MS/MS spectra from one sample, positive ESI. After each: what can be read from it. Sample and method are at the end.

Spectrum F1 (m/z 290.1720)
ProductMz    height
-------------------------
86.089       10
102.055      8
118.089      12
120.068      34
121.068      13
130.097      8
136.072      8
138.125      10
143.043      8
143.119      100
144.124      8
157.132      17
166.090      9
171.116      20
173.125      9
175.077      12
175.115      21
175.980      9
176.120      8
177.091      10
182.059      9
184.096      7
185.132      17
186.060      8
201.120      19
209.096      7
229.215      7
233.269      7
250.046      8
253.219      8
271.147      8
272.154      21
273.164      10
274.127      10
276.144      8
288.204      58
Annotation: Likely formula C12H23N3O5 ([M+H]+, ion C12H24N3O5+). A better scan would help confirm this. Estimated probability 0.71. tR 0.8 min.
Ranked candidates for C12H23N3O5 [M+H]+: Ala-Val-Thr, CC(N)C(=O)NC(C(=O)NC(C(=O)O)C(C)O)C(C)C, p=0.10 | Gly-Ile-Thr, CCC(C)C(NC(=O)CN)C(=O)NC(C(=O)O)C(C)O, p=0.04 | Val-Ala-Thr, CC(NC(=O)C(N)C(C)C)C(=O)NC(C(=O)O)C(C)O, p=0.03 | something else, p=0.83
Peak assignments: m/z 102.055 C4H8NO2+ | m/z 118.089 C5H12NO2+ | m/z 130.097 C5H12N3O+ | m/z 136.072 C3H10N3O3+ | m/z 143.119 C7H15N2O+ | m/z 157.132 C8H17N2O+ | m/z 175.077 C11H11O2+ | m/z 177.091 C11H13O2+ | m/z 184.096 C9H14NO3+

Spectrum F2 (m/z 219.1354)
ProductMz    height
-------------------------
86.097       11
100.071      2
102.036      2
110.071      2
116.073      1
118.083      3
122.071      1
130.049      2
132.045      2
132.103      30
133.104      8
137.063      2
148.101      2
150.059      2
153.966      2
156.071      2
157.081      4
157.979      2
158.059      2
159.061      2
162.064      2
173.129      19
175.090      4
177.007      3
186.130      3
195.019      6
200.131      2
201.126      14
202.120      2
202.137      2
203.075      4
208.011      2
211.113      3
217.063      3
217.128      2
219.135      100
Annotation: [M+H]+ of C9H18N2O4; a weak lead is Serylleucine, CC(C)CC(NC(=O)C(N)CO)C(=O)O or something close to it. Likely class: Carboxylic acids and derivatives. Estimated probability 0.56. tR 0.8 min.
Ranked candidates for C9H18N2O4 [M+H]+: Serylleucine, CC(C)CC(NC(=O)C(N)CO)C(=O)O, p=0.31 | CC(C)CC(NC(=O)C(O)CN)C(=O)O, p=0.03 | something else, p=0.66
Peak assignments: m/z 86.097 C5H12N+ | m/z 102.036 C7H4N+ | m/z 130.049 C5H8NO3+ (loss of C4H11NO) | m/z 132.103 C6H14NO2+ (loss of C3H5NO2) | m/z 173.129 C8H17N2O2+ (loss of CH2O2) | m/z 201.126 C9H17N2O3+ (loss of H2O) | m/z 219.135 C9H19N2O4+ precursor

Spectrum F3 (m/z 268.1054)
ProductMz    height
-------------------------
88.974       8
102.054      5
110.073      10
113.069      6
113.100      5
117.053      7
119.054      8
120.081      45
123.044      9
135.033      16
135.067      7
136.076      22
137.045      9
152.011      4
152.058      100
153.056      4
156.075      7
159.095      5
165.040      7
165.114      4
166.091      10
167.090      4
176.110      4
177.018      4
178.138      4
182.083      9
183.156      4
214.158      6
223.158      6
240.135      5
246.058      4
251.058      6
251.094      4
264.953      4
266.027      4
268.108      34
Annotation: Likely formula C10H13N5O4 ([M+H]+, ion C10H14N5O4+). Estimated probability 0.79. tR 0.8 min.
Peak assignments: m/z 110.073 C5H8N3+ | m/z 120.081 C8H10N+ | m/z 123.044 C7H7O2+ | m/z 136.076 C8H10NO+ | m/z 137.045 C5H5N4O+ | m/z 152.058 C5H6N5O+ | m/z 165.040 C6H5N4O2+

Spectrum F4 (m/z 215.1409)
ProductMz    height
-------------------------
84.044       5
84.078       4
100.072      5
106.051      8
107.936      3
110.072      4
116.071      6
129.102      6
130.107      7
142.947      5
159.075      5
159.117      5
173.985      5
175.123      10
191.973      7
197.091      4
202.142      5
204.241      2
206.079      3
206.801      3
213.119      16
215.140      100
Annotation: Best ion formula, uncertain: C10H19N2O3+. A better scan would help confirm this. tR 0.8 min.

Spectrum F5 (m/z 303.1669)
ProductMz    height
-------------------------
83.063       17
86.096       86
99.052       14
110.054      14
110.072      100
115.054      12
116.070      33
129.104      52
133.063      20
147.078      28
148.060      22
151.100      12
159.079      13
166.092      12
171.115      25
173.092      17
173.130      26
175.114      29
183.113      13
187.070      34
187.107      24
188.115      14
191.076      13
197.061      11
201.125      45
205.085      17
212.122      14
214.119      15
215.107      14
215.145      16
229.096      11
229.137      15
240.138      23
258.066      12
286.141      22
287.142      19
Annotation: Neutral losses: NH3 to 286.141. By mass alone: 116.070 C5H10NO2+, 86.096 C5H12N+. Possible markers: 86.096 (leucine or isoleucine immonium). Formula candidates: C12H23N4O5+, score 0.39. tR 0.8 min.

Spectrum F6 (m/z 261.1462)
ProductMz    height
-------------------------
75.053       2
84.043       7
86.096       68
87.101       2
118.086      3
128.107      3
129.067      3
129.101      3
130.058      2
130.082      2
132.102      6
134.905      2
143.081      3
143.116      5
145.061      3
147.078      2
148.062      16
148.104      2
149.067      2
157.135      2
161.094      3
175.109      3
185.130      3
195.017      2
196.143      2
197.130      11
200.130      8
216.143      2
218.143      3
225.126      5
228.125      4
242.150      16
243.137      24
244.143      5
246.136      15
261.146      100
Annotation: Likely formula C11H20N2O5 ([M+H]+, ion C11H21N2O5+). Likely class: Carboxylic acids and derivatives. Estimated probability 0.83. tR 0.9 min.
Peak assignments: m/z 84.043 C4H6NO+ | m/z 86.096 C5H12N+ | m/z 118.086 C5H12NO2+ | m/z 128.107 C7H14NO+ | m/z 129.067 C5H9N2O2+ | m/z 129.101 C6H13N2O+ | m/z 132.102 C6H14NO2+ | m/z 143.081 C6H11N2O2+ | m/z 145.061 C5H9N2O3+ | m/z 148.062 C5H10NO4+ | m/z 161.094 C6H13N2O3+ | m/z 175.109 C7H15N2O3+ (loss of C4H6O2) | m/z 185.130 C9H17N2O2+ (loss of C2H4O3) | m/z 197.130 C10H17N2O2+ (loss of CH2O2 + H2O) | m/z 200.130 C10H18NO3+ (loss of CH3NO2) | m/z 225.126 C11H17N2O3+ (loss of 2 H2O) | m/z 243.137 C11H19N2O4+ (loss of H2O) | m/z 261.146 C11H21N2O5+ precursor

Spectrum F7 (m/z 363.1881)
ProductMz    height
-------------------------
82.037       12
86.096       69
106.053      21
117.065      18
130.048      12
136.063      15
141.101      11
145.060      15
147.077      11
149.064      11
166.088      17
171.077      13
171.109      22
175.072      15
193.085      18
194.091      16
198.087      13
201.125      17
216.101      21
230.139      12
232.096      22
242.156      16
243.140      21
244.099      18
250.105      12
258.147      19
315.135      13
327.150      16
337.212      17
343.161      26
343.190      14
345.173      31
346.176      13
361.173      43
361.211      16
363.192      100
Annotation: By mass alone: 117.065 C4H9N2O2+, 86.096 C5H12N+. Possible markers: 86.096 (leucine or isoleucine immonium). tR 0.9 min.

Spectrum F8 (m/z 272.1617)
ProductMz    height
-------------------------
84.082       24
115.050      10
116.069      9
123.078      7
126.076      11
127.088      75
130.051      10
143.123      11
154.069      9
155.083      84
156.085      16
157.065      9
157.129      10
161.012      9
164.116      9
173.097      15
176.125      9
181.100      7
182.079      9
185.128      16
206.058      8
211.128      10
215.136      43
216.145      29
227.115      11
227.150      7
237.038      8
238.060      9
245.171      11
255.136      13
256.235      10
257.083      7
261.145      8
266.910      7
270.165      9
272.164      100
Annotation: Best ion formula, uncertain: C12H22N3O4+. A better scan would help confirm this. Estimated probability 0.63. tR 0.9 min.
Peak assignments: m/z 84.082 C5H10N+ | m/z 115.050 C4H7N2O2+ | m/z 116.069 C5H10NO2+ | m/z 123.078 C3H11N2O3+ | m/z 127.088 C6H11N2O+ | m/z 130.051 C5H8NO3+ | m/z 155.083 C7H11N2O2+ | m/z 157.065 C11H9O+ | m/z 185.128 C9H17N2O2+ (loss of C3H5NO2) | m/z 255.136 C12H19N2O4+ (loss of NH3) | m/z 272.164 C12H22N3O4+ precursor

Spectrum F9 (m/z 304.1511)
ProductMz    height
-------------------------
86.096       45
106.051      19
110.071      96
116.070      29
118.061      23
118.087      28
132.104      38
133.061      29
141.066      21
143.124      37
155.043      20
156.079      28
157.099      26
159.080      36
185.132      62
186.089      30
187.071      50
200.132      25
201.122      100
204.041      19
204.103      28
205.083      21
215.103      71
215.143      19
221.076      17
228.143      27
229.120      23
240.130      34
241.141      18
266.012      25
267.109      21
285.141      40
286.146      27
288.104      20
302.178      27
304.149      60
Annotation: Best ion formula, uncertain: C12H22N3O6+. A better scan would help confirm this. Estimated probability 0.80. tR 1.0 min.
Peak assignments: m/z 86.096 C5H12N+ | m/z 106.051 C3H8NO3+ | m/z 110.071 C5H8N3+ | m/z 116.070 C5H10NO2+ | m/z 118.061 C3H8N3O2+ | m/z 118.087 C5H12NO2+ | m/z 132.104 C6H14NO2+ | m/z 133.061 C4H9N2O3+ | m/z 141.066 C6H9N2O2+ | m/z 157.099 C7H13N2O2+ | m/z 186.089 C7H12N3O3+ | m/z 187.071 C7H11N2O4+ | m/z 201.122 C9H17N2O3+ | m/z 205.083 C7H13N2O5+ (loss of C5H9NO) | m/z 215.103 C9H15N2O4+ (loss of C3H7NO2) | m/z 221.076 C7H13N2O6+ (loss of C5H9N) | m/z 229.120 C10H17N2O4+ (loss of C2H5NO2) | m/z 304.149 C12H22N3O6+ precursor

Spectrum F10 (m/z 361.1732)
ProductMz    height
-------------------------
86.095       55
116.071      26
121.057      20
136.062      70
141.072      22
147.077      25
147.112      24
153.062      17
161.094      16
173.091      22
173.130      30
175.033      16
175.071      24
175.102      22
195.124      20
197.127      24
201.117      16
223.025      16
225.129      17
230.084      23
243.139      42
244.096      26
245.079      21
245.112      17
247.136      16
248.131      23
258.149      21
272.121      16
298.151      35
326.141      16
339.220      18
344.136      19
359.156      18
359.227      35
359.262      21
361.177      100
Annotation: By mass alone: 116.071 C5H10NO2+, 86.095 C5H12N+. Possible markers: 86.095 (leucine or isoleucine immonium). tR 1.0 min.

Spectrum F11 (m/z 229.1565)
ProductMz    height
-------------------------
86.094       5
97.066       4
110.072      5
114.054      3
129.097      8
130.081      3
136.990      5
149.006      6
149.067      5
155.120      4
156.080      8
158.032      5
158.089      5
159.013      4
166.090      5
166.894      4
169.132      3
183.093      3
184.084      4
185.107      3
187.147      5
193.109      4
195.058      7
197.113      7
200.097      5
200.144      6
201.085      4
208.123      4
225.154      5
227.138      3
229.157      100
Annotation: Best ion formula, uncertain: C11H21N2O3+. A better scan would help confirm this. tR 1.0 min.

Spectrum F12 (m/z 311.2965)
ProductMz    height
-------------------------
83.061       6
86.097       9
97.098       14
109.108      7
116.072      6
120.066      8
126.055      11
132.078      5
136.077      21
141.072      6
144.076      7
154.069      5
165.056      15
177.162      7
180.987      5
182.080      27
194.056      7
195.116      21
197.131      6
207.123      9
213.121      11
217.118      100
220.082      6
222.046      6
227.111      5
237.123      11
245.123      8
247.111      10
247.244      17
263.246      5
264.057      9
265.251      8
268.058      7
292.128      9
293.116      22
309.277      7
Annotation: Best ion formula, uncertain: C20H39O2+. A better scan would help confirm this. Some main peaks are unassigned, so the spectrum may be mixed. tR 1.0 min.

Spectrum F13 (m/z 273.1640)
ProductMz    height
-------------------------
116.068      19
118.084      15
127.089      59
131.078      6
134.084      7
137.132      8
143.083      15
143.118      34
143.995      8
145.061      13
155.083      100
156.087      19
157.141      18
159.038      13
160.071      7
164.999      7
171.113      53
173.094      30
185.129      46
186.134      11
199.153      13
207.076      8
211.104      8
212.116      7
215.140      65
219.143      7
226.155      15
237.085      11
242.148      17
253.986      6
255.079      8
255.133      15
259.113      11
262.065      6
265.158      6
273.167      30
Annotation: Best ion formula, uncertain: C12H22N3O4+. What was isolated is the M+1 isotope of that ion. Estimated probability 0.51. tR 1.0 min.

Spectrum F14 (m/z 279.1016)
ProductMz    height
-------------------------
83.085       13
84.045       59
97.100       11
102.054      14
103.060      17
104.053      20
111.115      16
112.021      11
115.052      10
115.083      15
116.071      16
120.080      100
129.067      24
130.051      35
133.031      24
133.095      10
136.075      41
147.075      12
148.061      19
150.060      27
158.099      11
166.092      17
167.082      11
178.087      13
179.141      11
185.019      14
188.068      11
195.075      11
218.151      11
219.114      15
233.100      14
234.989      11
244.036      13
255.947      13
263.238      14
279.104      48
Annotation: [M+H]+ of C10H18N2O5S; a weak lead is gamma-Glutamylmethionine, CSCCC(NC(=O)CCC(N)C(=O)O)C(=O)O or something close to it. Likely class: Carboxylic acids and derivatives. A better scan would help confirm this. Estimated probability 0.53. tR 1.1 min.
Ranked candidates for C10H18N2O5S [M+H]+: gamma-Glutamylmethionine, CSCCC(NC(=O)CCC(N)C(=O)O)C(=O)O, p=0.36 | CCOC(=O)C(CS)NC(=O)CCC(N)C(=O)O, p=0.04 | something else, p=0.60
Peak assignments: m/z 83.085 C6H11+ | m/z 84.045 C4H6NO+ | m/z 97.100 C7H13+ | m/z 102.054 C4H8NO2+ | m/z 103.060 C5H11S+ | m/z 104.053 C4H10NS+ | m/z 112.021 C5H6NS+ | m/z 115.052 C4H7N2O2+ | m/z 116.071 C5H10NO2+ | m/z 120.080 C8H10N+ | m/z 129.067 C5H9N2O2+ | m/z 130.051 C5H8NO3+ | m/z 133.031 C5H9O2S+ | m/z 136.075 C8H10NO+ | m/z 147.075 C5H11N2O3+ | m/z 148.061 C5H10NO4+ | m/z 150.060 C5H12NO2S+ | m/z 158.099 C8H16NS+ | m/z 167.082 C8H11N2O2+ | m/z 178.087 C10H12NO2+ | m/z 179.141 C7H19N2O3+ (loss of C3O2S) | m/z 279.104 C10H19N2O5S+ precursor

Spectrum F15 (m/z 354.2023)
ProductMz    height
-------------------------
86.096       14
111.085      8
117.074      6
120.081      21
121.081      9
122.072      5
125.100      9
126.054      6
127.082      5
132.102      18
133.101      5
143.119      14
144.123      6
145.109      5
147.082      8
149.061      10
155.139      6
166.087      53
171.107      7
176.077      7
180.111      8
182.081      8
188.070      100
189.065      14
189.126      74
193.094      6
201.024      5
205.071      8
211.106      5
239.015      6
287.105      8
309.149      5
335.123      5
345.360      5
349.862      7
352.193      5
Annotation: By mass alone: 86.096 C5H12N+. Formula candidates: C17H28N3O5+, score 0.10. tR 1.1 min.

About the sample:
Organism or sample type: Mus musculus
MS platform: maXis
Sample: material: feces; treatment: high-fat diet; time: 11 months; method: reverse phase C18, ESI positive, maXis Impact HD; extract: ethanol-water (9:1); strain: C57Bl/6; antibiotics: none; health: SI, NASH, obese
Project: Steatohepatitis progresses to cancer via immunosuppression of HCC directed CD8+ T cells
